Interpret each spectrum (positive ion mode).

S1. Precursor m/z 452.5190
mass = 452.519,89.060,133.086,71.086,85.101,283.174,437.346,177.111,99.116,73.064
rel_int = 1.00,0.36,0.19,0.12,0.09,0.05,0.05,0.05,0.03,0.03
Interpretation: Best ion formula, uncertain: C31H66N+. Retention 1214 s.

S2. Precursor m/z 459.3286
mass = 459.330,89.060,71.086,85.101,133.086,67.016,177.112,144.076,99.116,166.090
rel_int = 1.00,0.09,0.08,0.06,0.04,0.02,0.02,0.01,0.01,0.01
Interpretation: [M+Na]+ of C23H48O7; a weak lead is CCCCCCCCCCCOCCOCCOCCOCCOCCOCCO or something close to it. Retention 1216 s.
Peak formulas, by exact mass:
  67.016 C2H4NaO+
  71.086 C5H11+
  85.101 C6H13+
  89.060 C4H9O2+
  99.116 C7H15+
  133.086 C6H13O3+
  177.112 C8H17O4+
  459.330 C23H48NaO7+ precursor
Structure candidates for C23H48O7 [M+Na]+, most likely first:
  CCCCCCCCCCCOCCOCCOCCOCCOCCOCCO: 0.39
  other: 0.61

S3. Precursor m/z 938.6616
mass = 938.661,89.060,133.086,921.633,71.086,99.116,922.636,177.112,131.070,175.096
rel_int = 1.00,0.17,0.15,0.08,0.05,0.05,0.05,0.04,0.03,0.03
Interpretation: Best ion formula, uncertain: C45H96NO18+. Retention 1219 s.
Peak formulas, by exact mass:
  71.086 C5H11+
  89.060 C4H9O2+
  131.070 C6H11O3+
  133.086 C6H13O3+
  175.096 C8H15O4+
  177.112 C8H17O4+
  921.633 C45H93O18+ (loss of NH3)
  922.636 C44H92NO18+ (loss of CH4)
  938.661 C45H96NO18+ precursor

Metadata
Sample origin: Homo sapiens
Instrument: 6540 Q-TOF LC/MS
Treatment: unstimulated control
Time: 16 h
Material: MAIT cells (CD161+ TCR Va7.2+), intracellular extract
Title: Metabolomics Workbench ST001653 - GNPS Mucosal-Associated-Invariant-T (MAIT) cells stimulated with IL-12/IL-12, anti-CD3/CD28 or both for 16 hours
